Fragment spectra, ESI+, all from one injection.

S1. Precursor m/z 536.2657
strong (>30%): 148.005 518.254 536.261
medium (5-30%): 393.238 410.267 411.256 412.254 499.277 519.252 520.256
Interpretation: Mass differences fit H2O to 518.254. Retention 3.8 min.

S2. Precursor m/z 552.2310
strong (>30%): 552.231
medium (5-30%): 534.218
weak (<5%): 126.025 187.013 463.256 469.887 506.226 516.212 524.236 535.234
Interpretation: Mass differences fit CO to 524.236, CH2O2 to 506.226. Retention 3.8 min.

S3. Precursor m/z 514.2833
strong (>30%): 496.274 [C26H42NO6S+ loss of H2O]
medium (5-30%): 126.022 [C2H8NO3S+] 335.235 353.246 371.257 [C24H35O3+ loss of C2H9NO4S] 460.252 [C26H38NO4S+ loss of 3 H2O] 478.265 497.277 498.276
weak (<5%): 480.279
Interpretation: Ion C26H44NO7S+, likely [M+H]+ of C26H43NO7S; structure open. Class: Steroids and steroid derivatives. Retention 3.8 min.
Ranked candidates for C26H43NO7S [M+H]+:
CC(CCC(=O)NCCS(=O)(=O)O)C1CCC2C3C(=O)C(O)C4CC(O)CCC4(C)C3CCC12C (in silico): 0.11
7-oxo-taurodeoxycholate, CC(CCC(=O)NCCS(=O)(=O)O)C1CCC2C3C(=O)CC4CC(O)CCC4(C)C3CC(O)C12C: 0.09
none of these: 0.80

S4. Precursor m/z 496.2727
strong (>30%): 126.022 [C2H8NO3S+] 478.260 496.273 [C26H42NO6S+ (precursor)]
medium (5-30%): 159.117 [C12H15+] 175.111 [C12H15O+] 317.228 335.236 [C24H31O+ loss of C2H11NO5S] 353.248 [C24H33O2+ loss of C2H9NO4S] 460.249 479.266
Interpretation: Ion C26H42NO6S+, likely [M+H]+ of C26H41NO6S; structure open. Class: Steroids and steroid derivatives. Retention 3.8 min.
Ranked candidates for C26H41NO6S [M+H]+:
CC(CCC(=O)NCCS(=O)(=O)O)C1CCC2C3CCC4CC(=O)CCC4(C)C3=CC(O)C12C (in silico): 0.10
CC(CCC(=O)NCCS(=O)(=O)O)C1CCC2C3C(=O)C=C4CC(O)CCC4(C)C3CCC12C (in silico): 0.04
CC(CCC(=O)NCCS(=O)(=O)O)C1CCC2C3=C(C(=O)CC21C)C1(C)CCC(O)CC1CC3 (in silico): 0.04
none of these: 0.82

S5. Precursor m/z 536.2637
strong (>30%): 148.003 518.256 [C26H41NNaO6S+ loss of H2O] 536.264 [C26H43NNaO7S+ (precursor)]
medium (5-30%): 393.242 [C21H38NaO3S+ loss of C5H5NO4] 411.252 [C24H36NaO4+ loss of C2H7NO3S] 412.255 498.291 519.145 519.256 520.264
Interpretation: Tentatively CC(CCC(=O)NCCS(=O)(=O)O)C1CCC2C3C(O)CC4CC(O)CCC4(C)C3CC(=O)C12C or a related isomer (C26H43NO7S, [M+Na]+). Retention 3.8 min.

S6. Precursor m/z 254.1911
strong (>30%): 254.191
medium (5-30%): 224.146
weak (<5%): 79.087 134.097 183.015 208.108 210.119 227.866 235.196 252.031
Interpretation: Ion formula probably C18H24N+. A better scan would help confirm this. Retention 3.9 min.

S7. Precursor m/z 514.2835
strong (>30%): 496.272 [C26H42NO6S+ loss of H2O]
medium (5-30%): 126.021 [C2H8NO3S+] 335.238 353.249 [C24H33O2+ loss of C2H11NO5S] 371.260 460.253 [C26H38NO4S+ loss of 3 H2O] 478.260 497.276 498.277 514.291
Interpretation: Ion C26H44NO7S+, likely [M+H]+ of C26H43NO7S; structure open. Class: Steroids and steroid derivatives. Retention 3.9 min.
Ranked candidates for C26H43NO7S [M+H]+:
CC(CCC(=O)NCCS(=O)(=O)O)C1CCC2C3C(=O)C(O)C4CC(O)CCC4(C)C3CCC12C (in silico): 0.11
7-oxo-taurodeoxycholate, CC(CCC(=O)NCCS(=O)(=O)O)C1CCC2C3C(=O)CC4CC(O)CCC4(C)C3CC(O)C12C: 0.09
none of these: 0.80

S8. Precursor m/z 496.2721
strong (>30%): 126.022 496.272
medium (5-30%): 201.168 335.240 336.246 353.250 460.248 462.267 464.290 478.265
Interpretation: Ion formula probably C26H42NO6S+. Retention 3.9 min.

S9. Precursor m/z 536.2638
strong (>30%): 148.003 518.254 [C26H41NNaO6S+ loss of H2O] 536.266 [C26H43NNaO7S+ (precursor)]
medium (5-30%): 86.095 120.082 411.247 495.290 519.261 [C26H42NNaO6S+•] 531.906 533.194
Interpretation: Ion formula probably C26H43NNaO7S+. A better scan would help confirm this. Retention 3.9 min.

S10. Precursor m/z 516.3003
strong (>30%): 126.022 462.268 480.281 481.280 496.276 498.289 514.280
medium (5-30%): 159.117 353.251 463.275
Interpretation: Composition C26H46NO7S+; not identified further. Retention 4.0 min.

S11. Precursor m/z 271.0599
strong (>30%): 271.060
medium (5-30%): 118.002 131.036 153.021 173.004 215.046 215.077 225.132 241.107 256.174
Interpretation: Composition C15H11O5+; not identified further. A better scan would help confirm this. Retention 4.0 min.

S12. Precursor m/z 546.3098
strong (>30%): 337.255 492.279 [C27H42NO5S+ loss of 3 H2O] 510.289 [C27H44NO6S+ loss of 2 H2O] 528.298 [C27H46NO7S+ loss of H2O] 546.310 [C27H48NO8S+ (precursor)]
medium (5-30%): 156.033 [C3H10NO4S+] 319.244 493.281 511.297 [C27H45NO6S+•] 526.516
Interpretation: Tentatively CC(CCC(=O)NC(CO)CS(=O)(=O)O)C1CCC2C3C(O)CC4CC(O)CCC4(C)C3CC(O)C12C or a related isomer (C27H47NO8S, [M+H]+). Class: Steroids and steroid derivatives. Retention 4.1 min.
Ranked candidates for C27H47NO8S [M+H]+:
CC(CCC(=O)NC(CO)CS(=O)(=O)O)C1CCC2C3C(O)CC4CC(O)CCC4(C)C3CC(O)C12C: 0.30
CC(CCC(=O)NCC(O)CS(=O)(=O)O)C1CCC2C3C(O)CC4CC(O)CCC4(C)C3CC(O)C12C (in silico): 0.06
none of these: 0.64

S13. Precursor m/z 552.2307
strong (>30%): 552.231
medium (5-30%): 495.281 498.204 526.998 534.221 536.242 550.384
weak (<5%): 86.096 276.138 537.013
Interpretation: Mass differences fit H2O to 534.221. Fragments with one fitting formula: 86.096 C5H12N+. Commonly read as 86.096 (leucine or isoleucine immonium), though other structures fit. Retention 4.1 min.

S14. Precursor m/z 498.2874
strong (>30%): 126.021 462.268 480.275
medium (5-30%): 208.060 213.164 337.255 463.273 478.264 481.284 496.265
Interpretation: Composition C26H44NO6S+; not identified further. Retention 4.1 min.

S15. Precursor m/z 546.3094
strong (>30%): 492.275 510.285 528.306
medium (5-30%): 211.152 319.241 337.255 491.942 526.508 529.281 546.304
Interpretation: Ion formula probably C27H48NO8S+. Retention 4.1 min.

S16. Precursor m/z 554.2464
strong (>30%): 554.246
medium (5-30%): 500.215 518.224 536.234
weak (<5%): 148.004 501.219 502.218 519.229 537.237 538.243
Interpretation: Mass differences fit H2O to 536.234, 2 H2O to 518.224, 3 H2O to 500.215. Retention 4.1 min.

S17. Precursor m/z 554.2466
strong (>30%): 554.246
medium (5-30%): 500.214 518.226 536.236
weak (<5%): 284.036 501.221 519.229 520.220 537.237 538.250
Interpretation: Mass differences fit H2O to 536.236, 2 H2O to 518.226, 3 H2O to 500.214. Retention 4.2 min.

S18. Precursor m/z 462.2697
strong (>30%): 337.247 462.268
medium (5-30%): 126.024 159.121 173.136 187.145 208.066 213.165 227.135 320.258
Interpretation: No confident match or formula. Retention 4.2 min.

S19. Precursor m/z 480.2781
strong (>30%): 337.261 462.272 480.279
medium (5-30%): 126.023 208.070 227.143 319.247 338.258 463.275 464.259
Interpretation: Ion formula probably C26H42NO5S+. Possibly formed in the source. Retention 4.2 min.

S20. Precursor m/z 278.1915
strong (>30%): 278.191 [C20H24N+ (precursor)]
medium (5-30%): 117.071 [C9H9+ loss of C11H15N] 191.087 [C15H11+ loss of C5H13N] 233.133 [C18H17+ loss of C2H7N]
weak (<5%): 91.054 [C7H7+ loss of C13H17N] 105.069 155.086 [C12H11+ loss of C8H13N] 203.089 205.100 [C16H13+ loss of C4H11N] 218.112
Interpretation: Composition C20H24N+; not identified further. A better scan would help confirm this. Retention 4.4 min.

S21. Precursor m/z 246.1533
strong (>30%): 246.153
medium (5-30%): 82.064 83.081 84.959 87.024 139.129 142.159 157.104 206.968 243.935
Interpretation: Ion formula probably C12H24NO2S+. A better scan would help confirm this. Retention 4.4 min.

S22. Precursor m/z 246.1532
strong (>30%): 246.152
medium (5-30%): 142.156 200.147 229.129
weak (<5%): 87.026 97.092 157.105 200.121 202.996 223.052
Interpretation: Ion formula probably C12H24NO2S+. A better scan would help confirm this. Retention 4.4 min.

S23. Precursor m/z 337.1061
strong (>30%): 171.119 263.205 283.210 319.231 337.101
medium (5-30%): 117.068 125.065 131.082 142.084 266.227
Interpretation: Fragments with one fitting formula: 131.082 C5H11N2O2+. Retention 4.5 min.

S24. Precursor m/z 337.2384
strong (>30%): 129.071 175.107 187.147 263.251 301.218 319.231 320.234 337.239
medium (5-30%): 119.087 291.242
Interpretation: Ion formula probably C20H33O4+. Retention 4.5 min.

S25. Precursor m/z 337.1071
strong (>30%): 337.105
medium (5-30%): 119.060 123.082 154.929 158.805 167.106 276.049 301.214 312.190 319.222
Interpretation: Fragments with one fitting formula: 119.060 C7H7N2+. Retention 4.6 min.

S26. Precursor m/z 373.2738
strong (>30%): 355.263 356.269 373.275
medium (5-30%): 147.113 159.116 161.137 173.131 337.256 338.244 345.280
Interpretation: Composition C24H37O3+; not identified further. Retention 4.6 min.

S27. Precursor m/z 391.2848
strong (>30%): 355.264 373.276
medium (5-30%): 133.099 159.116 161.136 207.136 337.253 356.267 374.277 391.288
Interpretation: Composition C24H39O4+; not identified further. A better scan would help confirm this. Retention 4.7 min.

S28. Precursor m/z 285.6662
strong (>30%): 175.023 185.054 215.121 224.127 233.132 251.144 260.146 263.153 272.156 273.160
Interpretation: Unknown. Retention 4.7 min.

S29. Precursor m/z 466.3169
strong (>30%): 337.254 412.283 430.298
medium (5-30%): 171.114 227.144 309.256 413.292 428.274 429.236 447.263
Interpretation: Tentatively glycocholic acid, CC(CCC(=O)NCC(=O)O)C1CCC2C3C(O)CC4CC(O)CCC4(C)C3CC(O)C12C or a related isomer (C26H43NO6, [M+H]+). Retention 4.7 min.

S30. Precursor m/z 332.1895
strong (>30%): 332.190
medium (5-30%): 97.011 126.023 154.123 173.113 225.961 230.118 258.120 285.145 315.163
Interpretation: Mass differences fit NH3 to 315.163. Fragments with one fitting formula: 154.123 C9H16NO+. Retention 4.7 min.

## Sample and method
Organism: Mus musculus
Instrument: maXis
Treatment: poly I:C, no Streptococcus
Material: small intestine
Project: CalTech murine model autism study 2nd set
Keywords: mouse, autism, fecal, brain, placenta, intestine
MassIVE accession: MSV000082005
